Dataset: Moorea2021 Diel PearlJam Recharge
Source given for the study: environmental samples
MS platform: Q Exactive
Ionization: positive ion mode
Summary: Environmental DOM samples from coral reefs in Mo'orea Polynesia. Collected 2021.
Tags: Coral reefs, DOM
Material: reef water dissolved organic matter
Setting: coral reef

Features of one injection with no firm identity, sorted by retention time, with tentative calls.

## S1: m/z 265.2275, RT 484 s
99.0442; 21 | 119.0493; 21 "C8H7O+" | 119.0856; 5 "C9H11+" | 147.0808; 5
161.0964; 11 | 189.0909; 7 | 192.1385; 100 "C12H18NO+ (C4H11N lost)" | 207.1019; 47
247.1347; 8 | 247.1698; 5
Identity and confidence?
Ion formula probably C16H29N2O+. The call may need more than this one scan. (p = 0.74)

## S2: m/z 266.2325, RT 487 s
75.1001; 88 | 111.0443; 15 | 115.1119; 74 "C7H15O+" | 117.0911; 100 "C6H13O2+"
143.0702; 14 | 173.1543; 22 "C10H21O2+ (C3H11NO2 lost)" | 193.1418; 23 | 217.1073; 16
231.1380; 14 | 249.2063; 86 "C13H29O4+ (NH3 lost)"
Identity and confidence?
[M+NH4]+ of C13H28O4; a weak lead is Tri(propylene glycol) butyl ether, CCCCOCC(C)OCC(C)OCC(C)O or something close to it. Likely class: Organooxygen compounds. (p = 0.54)

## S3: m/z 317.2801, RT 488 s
81.0702; 8 "C6H9+" | 98.0967; 9 "C6H12N+" | 109.1009; 13 "C8H13+" | 119.0859; 7 "C9H11+"
126.0915; 14 "C7H12NO+" | 155.1069; 12 "C9H15O2+" | 172.1333; 100 "C9H18NO2+" | 173.1174; 22 "C9H17O3+"
294.1022; 15 | 299.1646; 8
What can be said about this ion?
Ion formula probably C17H37N2O3+. Another ion of the same compound would help confirm this. (p = 0.59)

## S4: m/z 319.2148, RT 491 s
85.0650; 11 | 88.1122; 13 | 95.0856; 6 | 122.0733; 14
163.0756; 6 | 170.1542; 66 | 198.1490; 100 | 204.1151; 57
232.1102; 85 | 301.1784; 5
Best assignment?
Ranked ion formulas (unconfirmed): C16H32ClN2O2+ 0.12. Low-mass fragments fit 170.1542 C10H20NO+, 95.0856 C7H11+, 88.1122 C5H14N+, 85.0650 C5H9O+.

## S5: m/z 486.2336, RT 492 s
87.0442; 35 "C4H7O2+" | 95.0491; 6 "C6H7O+" | 99.0441; 7 "C5H7O2+" | 149.0227; 8 "C8H5O3+"
153.0910; 7 "C9H13O2+" | 155.0705; 9 "C8H11O3+" | 157.1023; 7 "C12H13+" | 193.0496; 100 "C10H9O4+"
207.1020; 6 "C12H15O3+" | 486.2326; 10 "precursor"
Identity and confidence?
C23H36NO10+; most likely C23H32O10 as [M+NH4]+. No structure assigned. (p = 0.79)

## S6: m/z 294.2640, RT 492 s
97.1013; 6 "C7H13+" | 115.0757; 10 "C6H11O2+" | 115.1119; 69 "C7H15O+" | 117.0911; 28 "C6H13O2+"
126.0917; 6 | 171.1382; 24 | 173.1539; 90 | 181.0856; 7
249.2063; 100 "C13H29O4+ (C2H7N lost)" | 277.1448; 7
Annotation?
C15H36NO4+; most likely C15H32O4 as [M+NH4]+. No structure assigned. (p = 0.88).
Chance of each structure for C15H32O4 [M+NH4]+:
  11% 1-[2-[2-(2-ethoxypropoxy)propoxy]propoxy]butane, CCCCOCC(C)OCC(C)OCC(C)OCC
  89% something else

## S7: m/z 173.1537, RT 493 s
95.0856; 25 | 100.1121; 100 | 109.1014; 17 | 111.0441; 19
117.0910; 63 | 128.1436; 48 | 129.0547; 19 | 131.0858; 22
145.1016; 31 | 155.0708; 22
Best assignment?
Losses from the precursor: C4H8 to 117.0910. Low-mass fragments fit 128.1436 C8H18N+, 117.0910 C6H13O2+, 100.1121 C6H14N+.

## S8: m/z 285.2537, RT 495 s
85.0637; 4 | 88.1110; 11 | 152.1434; 2 | 170.1541; 54 "C10H20NO+"
180.1386; 2 | 197.1652; 4 "C11H21N2O+ (C5H12O lost)" | 198.1490; 100 "C11H20NO2+ (C5H13N lost)" | 249.1479; 1
267.2431; 2 | 285.2558; 20 "precursor"
Identity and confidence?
Tentatively N,N'-dipentylhexanediamide, CCCCCNC(=O)CCCCC(=O)NCCCCC (C16H32N2O2, [M+H]+). Likely class: Fatty Acyls. (p = 0.59).
Chance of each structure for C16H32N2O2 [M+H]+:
  59% N,N'-dipentylhexanediamide, CCCCCNC(=O)CCCCC(=O)NCCCCC
  6% N,N'-bis(3-methylbutyl)hexanediamide, CC(C)CCNC(=O)CCCCC(=O)NCCC(C)C
  35% something else

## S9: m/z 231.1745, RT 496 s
95.0856; 17 "C7H11+" | 130.1228; 25 | 131.1263; 35 | 133.1012; 14 "C10H13+ (C6H10O lost)"
147.0807; 24 "C10H11O+ (C6H12 lost)" | 171.1170; 12 "C13H15+ (C3H8O lost)" | 173.1328; 34 "C13H17+ (C3H6O lost)" | 175.1121; 15 "C12H15O+ (C4H8 lost)"
213.1637; 14 "C16H21+ (H2O lost)" | 231.1749; 100 "precursor"
Which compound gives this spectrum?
Composition C16H23O+; not identified further. (p = 1.00)

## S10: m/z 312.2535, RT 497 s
119.0855; 9 "C9H11+" | 133.1014; 6 "C10H13+" | 147.1168; 6 "C11H15+" | 173.1325; 7
189.1639; 16 | 203.1797; 7 "C15H23+" | 207.1746; 15 "C14H23O+" | 231.1746; 29 "C16H23O+ (C2H11NO2 lost)"
249.1852; 100 "C16H25O2+ (C2H9NO lost)" | 267.1958; 27 "C16H27O3+ (C2H7N lost)"
Annotation?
C18H34NO3+; most likely C18H30O3 as [M+NH4]+. No structure assigned. (p = 0.88)

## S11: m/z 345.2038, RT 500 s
95.0855; 1 "C7H11+" | 107.0851; 1 "C8H11+" | 117.0546; 1 "C5H9O3+" | 133.1013; 1 "C10H13+"
135.0807; 2 "C9H11O+" | 173.0962; 1 "C12H13O+" | 193.9003; 1 | 327.1566; 1
327.1953; 1 | 345.2040; 100 "precursor"
What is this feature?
Ion formula probably C19H30NaO4+. (p = 0.78)

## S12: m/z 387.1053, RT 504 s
93.0701; 5 "C7H9+" | 95.0856; 5 "C7H11+" | 105.0697; 5 "C8H9+" | 109.0646; 7 "C7H9O+"
114.0914; 5 | 133.1008; 7 "C10H13+" | 159.1180; 5 "C12H15+" | 201.1385; 6
206.2280; 5 | 387.1044; 100 "precursor"
Best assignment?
Ion formula probably C18H20NaO8+. (p = 0.67)

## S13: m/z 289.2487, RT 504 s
83.0858; 3 | 90.9768; 3 | 149.1328; 9 "C11H17+" | 159.1169; 2
166.1591; 7 | 167.1433; 5 | 194.1541; 4 "C12H20NO+ (C3H13NO2 lost)" | 212.1647; 100 "C12H22NO2+ (C3H11NO lost)"
244.1911; 23 "C13H26NO3+ (C2H7N lost)" | 245.1751; 11
Annotation?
Ion formula probably C15H33N2O3+. (p = 0.76)

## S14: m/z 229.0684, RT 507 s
81.0700; 4 | 95.0857; 7 | 109.1012; 5 | 144.0447; 5
155.0859; 7 "C12H11+ (C2H2OS lost)" | 169.1014; 11 "C13H13+ (COS lost)" | 187.1116; 4 | 211.1113; 5
212.0656; 100 "C14H12S+•" | 229.0684; 73 "precursor"
Identity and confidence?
C14H13OS+; most likely C14H12OS as [M+H]+. No structure assigned. (p = 0.74).
Chance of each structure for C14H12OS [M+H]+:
  16% 2,8-dimethyldibenzothiophene 5-oxide, Cc1ccc2c(c1)-c1cc(C)ccc1S2=O
  5% 2-methyl-9H-thioxanthene 10-oxide, Cc1ccc2c(c1)Cc1ccccc1S2=O
  3% 2-methylsulfinyl-9H-fluorene, CS(=O)c1ccc2c(c1)Cc1ccccc1-2
  3% 3,7-dimethyldibenzothiophene 5-oxide, Cc1ccc2c(c1)S(=O)c1cc(C)ccc1-2
  73% something else

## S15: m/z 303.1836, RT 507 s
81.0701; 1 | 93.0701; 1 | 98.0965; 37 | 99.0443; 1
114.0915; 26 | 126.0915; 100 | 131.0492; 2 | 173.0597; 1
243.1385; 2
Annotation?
Ranked ion formulas (unconfirmed): C14H28N2O3P+ 0.08. Low-mass fragments fit 126.0915 C7H12NO+, 114.0915 C6H12NO+, 98.0965 C6H12N+.

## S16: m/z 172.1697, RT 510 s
116.1071; 17 "C6H14NO+ (C4H8 lost)" | 130.1591; 17 "C8H20N+ (C2H2O lost)" | 172.1697; 100 "precursor"
Best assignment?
C10H22NO+; most likely C10H21NO as [M+H]+. No structure assigned. Likely class: Carboxylic acids and derivatives. (p = 0.99).
Chance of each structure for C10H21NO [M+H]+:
  39% N,N-Dibutylacetamide, CCCCN(CCCC)C(C)=O
  61% something else

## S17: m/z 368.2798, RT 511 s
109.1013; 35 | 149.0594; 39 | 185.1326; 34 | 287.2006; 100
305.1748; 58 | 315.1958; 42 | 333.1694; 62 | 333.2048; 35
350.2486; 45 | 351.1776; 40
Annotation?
Ion formula probably C21H38NO4+.

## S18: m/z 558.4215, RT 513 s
99.0802; 4 "C6H11O+" | 101.0961; 4 | 115.0755; 15 "C6H11O2+" | 117.0911; 100 "C6H13O2+"
135.1022; 2 | 175.1329; 41 "C9H19O3+" | 233.1748; 19 "C12H25O4+" | 251.1860; 2
291.2161; 4 "C15H31O5+" | 541.3932; 3
What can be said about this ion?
Tentatively PPG (9), CC(O)COC(C)COC(C)COC(C)COC(C)COC(C)COC(C)COC(C)COC(C)CO (C27H56O10, [M+NH4]+). Likely class: Organooxygen compounds. (p = 0.67).
Chance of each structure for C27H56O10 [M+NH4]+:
  67% PPG (9), CC(O)COC(C)COC(C)COC(C)COC(C)COC(C)COC(C)COC(C)COC(C)CO
  33% something else

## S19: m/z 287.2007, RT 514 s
81.0701; 25 "C6H9+" | 95.0857; 42 "C7H11+" | 107.0857; 18 "C8H11+" | 109.1014; 22 "C8H13+"
133.1014; 17 "C10H13+" | 161.0963; 35 "C11H13O+" | 242.2121; 59 | 243.1958; 79
269.1909; 21 "C19H25O+ (H2O lost)" | 287.2017; 100 "precursor"
What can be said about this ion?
Composition C19H27O2+; not identified further. (p = 1.00)

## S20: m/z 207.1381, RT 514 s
107.0856; 30 "C8H11+" | 119.0857; 48 "C9H11+ (C4H8O2 lost)" | 134.0682; 55 | 147.1169; 56 "C11H15+ (C2H4O2 lost)"
149.0963; 41 "C10H13O+ (C3H6O lost)" | 151.0755; 58 "C9H11O2+ (C4H8 lost)" | 171.1170; 38 "C13H15+ (2 H2O lost)" | 175.0755; 44
189.1275; 40 "C13H17O+ (H2O lost)" | 207.1381; 100 "precursor"
Identity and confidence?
C13H19O2+; most likely C13H18O2 as [M+H]+. No structure assigned. (p = 0.75)

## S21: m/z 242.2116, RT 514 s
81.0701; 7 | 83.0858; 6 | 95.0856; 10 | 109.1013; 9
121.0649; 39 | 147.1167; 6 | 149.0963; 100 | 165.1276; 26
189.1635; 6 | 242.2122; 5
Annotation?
Composition C14H28NO2+; not identified further. Much of the strong signal is not assigned to this ion.

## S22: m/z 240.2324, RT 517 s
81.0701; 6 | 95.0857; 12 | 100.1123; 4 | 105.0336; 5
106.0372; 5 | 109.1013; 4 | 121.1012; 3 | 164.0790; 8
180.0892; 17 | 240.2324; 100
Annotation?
Composition C15H30NO+; not identified further.

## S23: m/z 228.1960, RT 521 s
81.0702; 38 "C6H9+" | 83.0857; 25 "C6H11+" | 95.0856; 63 "C7H11+" | 100.1122; 100 "C6H14N+"
101.1155; 91 | 109.1011; 24 "C8H13+" | 133.1014; 50 "C10H13+ (C3H13NO2 lost)" | 175.1481; 29 "C13H19+ (2 H2O + NH3 lost)"
210.1693; 64 | 228.1967; 73 "precursor"
What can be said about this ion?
C13H26NO2+; most likely C13H25NO2 as [M+H]+. No structure assigned. (p = 0.88)

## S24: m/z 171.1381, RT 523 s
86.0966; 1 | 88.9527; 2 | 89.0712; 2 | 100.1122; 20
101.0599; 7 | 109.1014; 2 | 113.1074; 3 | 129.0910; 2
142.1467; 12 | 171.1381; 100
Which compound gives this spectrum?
C10H19O2+; most likely C10H18O2 as [M+H]+. No structure assigned.

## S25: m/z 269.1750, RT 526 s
83.0494; 8 "C5H7O+" | 98.0965; 8 | 111.0441; 100 "C6H7O2+" | 119.0856; 7 "C9H11+"
121.1012; 14 "C9H13+" | 126.0914; 18 | 159.1170; 15 "C12H15+" | 201.1275; 6 "C14H17O+ (CH8O3 lost)"
219.1382; 9 "C14H19O2+ (CH6O2 lost)" | 233.1538; 6 "C15H21O2+ (2 H2O lost)"
What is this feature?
C15H25O4+; most likely C15H24O4 as [M+H]+. No structure assigned. (p = 0.74)

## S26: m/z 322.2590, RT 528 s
107.0858; 5 "C8H11+" | 111.0442; 5 "C6H7O2+" | 133.1012; 5 "C10H13+" | 171.1381; 100 "C10H19O2+"
199.1693; 8 | 217.1077; 7 | 249.1489; 8 | 259.1701; 5
287.1649; 10 | 305.1752; 16
What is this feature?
C16H36NO5+; most likely C16H32O5 as [M+NH4]+. No structure assigned. This scan alone may not settle the call. (p = 0.82).
Chance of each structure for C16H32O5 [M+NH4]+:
  22% 2-[2-(2-ethoxyethoxy)ethoxy]ethyl octanoate, CCCCCCCC(=O)OCCOCCOCCOCC
  78% something else

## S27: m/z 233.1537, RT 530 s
95.0858; 31 "C7H11+" | 145.1014; 27 "C11H13+ (C4H8O2 lost)" | 159.1171; 29 "C12H15+ (C3H6O2 lost)" | 171.1382; 39
173.0965; 37 "C12H13O+ (C3H8O lost)" | 173.1329; 51 "C13H17+ (C2H4O2 lost)" | 192.1386; 56 | 215.1071; 100
215.1417; 30 | 233.1536; 92 "precursor"
What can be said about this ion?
Composition C15H21O2+; not identified further. (p = 1.00)

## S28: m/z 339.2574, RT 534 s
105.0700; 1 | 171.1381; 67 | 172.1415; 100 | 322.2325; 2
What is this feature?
Ion formula probably C16H36NO6+. What was isolated is the M+1 isotope of that ion.

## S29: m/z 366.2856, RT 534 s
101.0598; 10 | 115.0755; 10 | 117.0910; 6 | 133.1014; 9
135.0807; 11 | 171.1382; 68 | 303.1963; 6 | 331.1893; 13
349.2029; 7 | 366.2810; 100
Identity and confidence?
Ranked ion formulas (unconfirmed): C18H40NO6+ 0.28. Low-mass fragments fit 135.0807 C9H11O+, 133.1014 C10H13+, 117.0910 C6H13O2+, 115.0755 C6H11O2+, 101.0598 C5H9O2+.

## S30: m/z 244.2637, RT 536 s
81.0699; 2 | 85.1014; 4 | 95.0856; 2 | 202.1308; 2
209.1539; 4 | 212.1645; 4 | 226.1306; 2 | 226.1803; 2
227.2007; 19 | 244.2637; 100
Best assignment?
Low-mass fragments fit 85.1014 C6H13+.
